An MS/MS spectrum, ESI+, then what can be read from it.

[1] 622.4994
	622.499; 405 [C35H69NNaO6+ precursor]
	605.492; 87
	604.489; 356 [C35H67NNaO5+ loss of H2O]
	561.503; 207
	560.499; 999 [C34H67NNaO3+ loss of CH2O3]
	349.232; 43
	308.255; 74 [C17H35NNaO2+]
	293.243; 59
Ion C35H69NNaO6+, likely [M+Na]+ of C35H69NO6; structure open. Another ion of the same compound would help confirm this. (p = 0.86). Retention time: 444 s.

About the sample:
Species: Alternaria
Instrument: Q Exactive
Time: 3 weeks
Method: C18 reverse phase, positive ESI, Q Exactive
Material: fungal culture extract
Extract: ethyl acetate
Title: Chemical and Genetic Fungal Diversity
Tags: LCMS, ALTERNARIA
MassIVE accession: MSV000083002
